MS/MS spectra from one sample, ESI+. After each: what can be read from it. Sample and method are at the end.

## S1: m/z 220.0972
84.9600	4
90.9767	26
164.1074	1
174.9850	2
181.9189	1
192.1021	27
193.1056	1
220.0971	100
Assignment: Ion formula probably C12H14NO3+. This spectrum alone may not be enough to confirm it. RT = 0.9 min

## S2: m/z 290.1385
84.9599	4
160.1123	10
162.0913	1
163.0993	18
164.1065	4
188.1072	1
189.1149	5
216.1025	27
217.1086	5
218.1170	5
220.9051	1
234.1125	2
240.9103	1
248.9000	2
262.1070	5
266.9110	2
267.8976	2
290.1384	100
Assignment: C16H20NO4+; most likely C16H19NO4 as [M+H]+. No structure assigned. RT = 0.9 min.
Fragment ions: m/z 290.1384 C16H20NO4+ (precursor) | m/z 262.1070 C14H16NO4+ (C2H4 lost) | m/z 234.1125 C13H16NO3+ (C3H4O lost) | m/z 218.1170 C13H16NO2+ (C3H4O2 lost) | m/z 216.1025 C13H14NO2+ (C3H6O2 lost) | m/z 189.1149 C12H15NO+• | m/z 188.1072 C12H14NO+ (C4H6O3 lost) | m/z 164.1065 C10H14NO+ (C6H6O3 lost) | m/z 163.0993 C10H13NO+• | m/z 162.0913 C10H12NO+ (C6H8O3 lost) | m/z 160.1123 C11H14N+ (C5H6O4 lost)

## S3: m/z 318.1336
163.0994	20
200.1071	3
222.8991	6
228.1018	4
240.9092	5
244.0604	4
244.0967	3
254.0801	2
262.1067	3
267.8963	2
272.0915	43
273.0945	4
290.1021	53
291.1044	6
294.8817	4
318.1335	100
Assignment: C17H20NO5+; most likely C17H19NO5 as [M+H]+. No structure assigned. RT = 0.9 min.
Fragment ions: m/z 318.1335 C17H20NO5+ (precursor) | m/z 290.1021 C15H16NO5+ (C2H4 lost) | m/z 272.0915 C15H14NO4+ (C2H6O lost) | m/z 262.1067 C14H16NO4+ (C3H4O lost) | m/z 244.0967 C14H14NO3+ (C3H6O2 lost) | m/z 244.0604 C13H10NO4+ (C4H10O lost) | m/z 228.1018 C14H14NO2+ (C3H6O3 lost) | m/z 200.1071 C13H14NO+ (C4H6O4 lost) | m/z 163.0994 C10H13NO+•

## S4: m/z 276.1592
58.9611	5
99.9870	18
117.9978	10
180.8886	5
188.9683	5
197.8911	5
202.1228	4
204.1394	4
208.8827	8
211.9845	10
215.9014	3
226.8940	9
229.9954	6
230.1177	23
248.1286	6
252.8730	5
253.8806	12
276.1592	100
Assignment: C16H22NO3+; most likely C16H21NO3 as [M+H]+. No structure assigned. RT = 0.9 min

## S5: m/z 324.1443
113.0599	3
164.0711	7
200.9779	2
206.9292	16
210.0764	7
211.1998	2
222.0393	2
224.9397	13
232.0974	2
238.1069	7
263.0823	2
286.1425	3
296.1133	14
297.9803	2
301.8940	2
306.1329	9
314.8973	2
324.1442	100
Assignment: Mass differences fit H2O to 306.1329, C2H4 to 296.1133. RT = 0.9 min

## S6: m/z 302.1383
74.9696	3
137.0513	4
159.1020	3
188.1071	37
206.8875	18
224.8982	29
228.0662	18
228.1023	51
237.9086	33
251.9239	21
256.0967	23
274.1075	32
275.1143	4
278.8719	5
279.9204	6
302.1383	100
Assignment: Ion formula probably C17H20NO4+. RT = 0.9 min.
Fragment ions: m/z 302.1383 C17H20NO4+ (precursor) | m/z 274.1075 C15H16NO4+ (C2H4 lost) | m/z 256.0967 C15H14NO3+ (C2H6O lost) | m/z 228.1023 C14H14NO2+ (C3H6O2 lost) | m/z 228.0662 C13H10NO3+ (C4H10O lost) | m/z 188.1071 C12H14NO+ (C5H6O3 lost) | m/z 159.1020 C8H15O3+ (C9H5NO lost)

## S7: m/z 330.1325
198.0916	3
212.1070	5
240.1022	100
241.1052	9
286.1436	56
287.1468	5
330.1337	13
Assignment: C18H20NO5+; most likely C18H19NO5 as [M+H]+. No structure assigned. RT = 1.1 min.
Fragment ions: m/z 330.1337 C18H20NO5+ (precursor) | m/z 286.1436 C17H20NO3+ (CO2 lost) | m/z 240.1022 C15H14NO2+ (C3H6O3 lost) | m/z 212.1070 C14H14NO+ (C4H6O4 lost)

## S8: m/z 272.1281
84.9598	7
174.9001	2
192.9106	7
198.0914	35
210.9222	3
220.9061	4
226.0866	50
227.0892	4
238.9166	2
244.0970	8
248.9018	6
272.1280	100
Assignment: C16H18NO3+; most likely C16H17NO3 as [M+H]+. No structure assigned. RT = 1.1 min.
Fragment ions: m/z 272.1280 C16H18NO3+ (precursor) | m/z 244.0970 C14H14NO3+ (C2H4 lost) | m/z 226.0866 C14H12NO2+ (C2H6O lost) | m/z 198.0914 C13H12NO+ (C3H6O2 lost)

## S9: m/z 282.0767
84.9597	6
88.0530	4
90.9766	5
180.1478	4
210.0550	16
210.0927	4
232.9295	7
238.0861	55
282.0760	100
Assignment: C16H12NO4+; most likely C16H11NO4 as [M+H]+. No structure assigned. RT = 1.1 min.
Fragment ions: m/z 282.0760 C16H12NO4+ (precursor) | m/z 238.0861 C15H12NO2+ (CO2 lost) | m/z 210.0927 C14H12NO+ (C2O3 lost) | m/z 210.0550 C13H8NO2+ (C3H4O2 lost)

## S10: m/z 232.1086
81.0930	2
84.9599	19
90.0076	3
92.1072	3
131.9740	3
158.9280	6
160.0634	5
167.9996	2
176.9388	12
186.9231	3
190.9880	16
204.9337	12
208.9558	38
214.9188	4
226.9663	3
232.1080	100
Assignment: Reads as inorganic or metal-containing ion. RT = 1.2 min

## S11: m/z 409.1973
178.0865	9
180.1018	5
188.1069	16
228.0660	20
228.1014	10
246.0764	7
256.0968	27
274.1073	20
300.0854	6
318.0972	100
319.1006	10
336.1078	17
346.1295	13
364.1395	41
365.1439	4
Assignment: Mass differences fit C2H7N to 364.1395. RT = 1.3 min

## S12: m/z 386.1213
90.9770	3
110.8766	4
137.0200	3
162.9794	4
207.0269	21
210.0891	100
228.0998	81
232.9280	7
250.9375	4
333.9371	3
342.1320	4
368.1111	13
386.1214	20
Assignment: Ion formula probably C18H21NNaO7+. RT = 1.3 min.
Fragment ions: m/z 386.1214 C18H21NNaO7+ (precursor) | m/z 368.1111 C18H19NNaO6+ (H2O lost) | m/z 342.1320 C17H21NNaO5+ (CO2 lost) | m/z 228.0998 C12H15NNaO2+ (C6H6O5 lost) | m/z 210.0891 C12H13NNaO+ (C6H8O6 lost) | m/z 207.0269 C8H8NaO5+ (C10H13NO2 lost)

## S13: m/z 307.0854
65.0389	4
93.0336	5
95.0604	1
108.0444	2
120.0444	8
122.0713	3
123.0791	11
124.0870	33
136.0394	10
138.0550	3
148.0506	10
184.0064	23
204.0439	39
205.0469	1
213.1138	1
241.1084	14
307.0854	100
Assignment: Likely Cc1cc(C)nc(NS(=O)(=O)c2ccc(NC=O)cc2)n1 (C13H14N4O3S, [M+H]+). RT = 1.3 min.
Chance of each structure for C13H14N4O3S [M+H]+: Cc1cc(C)nc(NS(=O)(=O)c2ccc(NC=O)cc2)n1 0.73 | not listed 0.27
Fragment ions: m/z 307.0854 C13H15N4O3S+ (precursor) | m/z 241.1084 C13H13N4O+ (H2O2S lost) | m/z 204.0439 C6H10N3O3S+ (C7H5N lost) | m/z 184.0064 C7H6NO3S+ (C6H9N3 lost) | m/z 148.0506 C7H6N3O+ (C6H9NO2S lost) | m/z 138.0550 C7H8NO2+ (C6H7N3OS lost) | m/z 136.0394 C7H6NO2+ (C6H9N3OS lost) | m/z 124.0870 C6H10N3+ (C7H5NO3S lost) | m/z 123.0791 C6H9N3+• | m/z 122.0713 C6H8N3+ (C7H7NO3S lost) | m/z 120.0444 C7H6NO+ (C6H9N3O2S lost) | m/z 108.0444 C6H6NO+ (C7H9N3O2S lost) | m/z 93.0336 C6H5O+ | m/z 65.0389 C5H5+

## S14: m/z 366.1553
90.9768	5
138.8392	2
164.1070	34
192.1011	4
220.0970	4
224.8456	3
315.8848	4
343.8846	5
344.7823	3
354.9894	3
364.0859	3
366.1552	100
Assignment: Ranked ion formulas (unconfirmed): C18H24NO7+ (40% of fragment height). Mass differences fit C6H10O4 to 220.0970. RT = 1.4 min

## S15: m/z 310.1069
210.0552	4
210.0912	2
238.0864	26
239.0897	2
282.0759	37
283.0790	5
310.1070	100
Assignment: Ion formula probably C18H16NO4+. RT = 1.4 min.
Fragment ions: m/z 310.1070 C18H16NO4+ (precursor) | m/z 282.0759 C16H12NO4+ (C2H4 lost) | m/z 238.0864 C15H12NO2+ (C3H4O2 lost) | m/z 210.0912 C14H12NO+ (C4H4O3 lost) | m/z 210.0552 C13H8NO2+ (C5H8O2 lost)

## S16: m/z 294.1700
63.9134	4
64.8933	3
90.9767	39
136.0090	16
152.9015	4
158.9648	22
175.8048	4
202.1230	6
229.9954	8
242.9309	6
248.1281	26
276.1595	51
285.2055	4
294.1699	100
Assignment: Ion formula probably C16H24NO4+. RT = 1.5 min

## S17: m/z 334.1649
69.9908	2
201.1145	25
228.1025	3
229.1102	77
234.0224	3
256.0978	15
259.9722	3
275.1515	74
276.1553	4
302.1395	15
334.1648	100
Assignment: Ion formula probably C18H24NO5+. RT = 1.6 min.
Fragment ions: m/z 334.1648 C18H24NO5+ (precursor) | m/z 302.1395 C17H20NO4+ (CH4O lost) | m/z 275.1515 C16H21NO3+• | m/z 256.0978 C15H14NO3+ (C3H10O2 lost) | m/z 229.1102 C14H15NO2+• | m/z 228.1025 C14H14NO2+ (C4H10O3 lost) | m/z 201.1145 C13H15NO+•

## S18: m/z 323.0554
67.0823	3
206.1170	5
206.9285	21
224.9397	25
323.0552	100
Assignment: Reads as inorganic or metal-containing ion. RT = 1.7 min

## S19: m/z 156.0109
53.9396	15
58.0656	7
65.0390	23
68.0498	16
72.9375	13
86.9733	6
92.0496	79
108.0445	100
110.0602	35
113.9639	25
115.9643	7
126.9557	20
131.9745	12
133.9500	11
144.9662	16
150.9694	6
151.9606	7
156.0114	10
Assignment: C6H6NO2S+; most likely C6H5NO2S as [M+H]+. No structure assigned. RT = 1.8 min.
Fragment ions: m/z 156.0114 C6H6NO2S+ (precursor) | m/z 113.9639 C3NO2S+ (C3H6 lost) | m/z 108.0445 C6H6NO+ (OS lost) | m/z 92.0496 C6H6N+ (O2S lost) | m/z 68.0498 C4H6N+ (C2O2S lost) | m/z 65.0390 C5H5+ (CHNO2S lost)

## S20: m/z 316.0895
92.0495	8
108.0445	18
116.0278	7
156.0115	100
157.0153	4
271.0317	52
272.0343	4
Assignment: Mass differences fit C2H7N to 271.0317. RT = 1.8 min

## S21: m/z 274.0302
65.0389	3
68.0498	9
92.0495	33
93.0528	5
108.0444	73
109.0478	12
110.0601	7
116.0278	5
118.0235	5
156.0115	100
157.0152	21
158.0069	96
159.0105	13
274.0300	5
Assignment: Ranked ion formulas (unconfirmed): C11H13ClNO3S+ (71% of fragment height). RT = 1.8 min

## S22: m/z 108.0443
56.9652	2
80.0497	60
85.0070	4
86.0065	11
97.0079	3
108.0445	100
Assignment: C6H6NO+; most likely C6H5NO as [M+H]+. No structure assigned. RT = 1.8 min.
Fragment ions: m/z 108.0445 C6H6NO+ (precursor) | m/z 80.0497 C5H6N+ (CO lost)

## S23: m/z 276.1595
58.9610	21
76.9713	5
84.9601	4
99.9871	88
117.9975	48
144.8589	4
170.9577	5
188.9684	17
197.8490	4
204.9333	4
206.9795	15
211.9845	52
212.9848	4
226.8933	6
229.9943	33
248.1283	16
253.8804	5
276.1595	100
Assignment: Ion formula probably C16H22NO3+. This spectrum alone may not be enough to confirm it. Much of the strong signal is not assigned to this ion. RT = 1.9 min

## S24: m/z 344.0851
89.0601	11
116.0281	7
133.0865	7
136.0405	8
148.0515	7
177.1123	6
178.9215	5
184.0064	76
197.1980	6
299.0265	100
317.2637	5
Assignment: Mass differences fit C2H7N to 299.0265. RT = 2.0 min

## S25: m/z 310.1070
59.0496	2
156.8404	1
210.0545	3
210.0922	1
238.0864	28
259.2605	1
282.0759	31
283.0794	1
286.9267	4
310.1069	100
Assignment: Ion formula probably C18H16NO4+. RT = 2.1 min.
Fragment ions: m/z 310.1069 C18H16NO4+ (precursor) | m/z 282.0759 C16H12NO4+ (C2H4 lost) | m/z 238.0864 C15H12NO2+ (C3H4O2 lost) | m/z 210.0545 C13H8NO2+ (C5H8O2 lost) | m/z 59.0496 C3H7O+

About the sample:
Mass spectrometer: Q-Exactive plus
Sample metadata: run type: pooled QC
Project: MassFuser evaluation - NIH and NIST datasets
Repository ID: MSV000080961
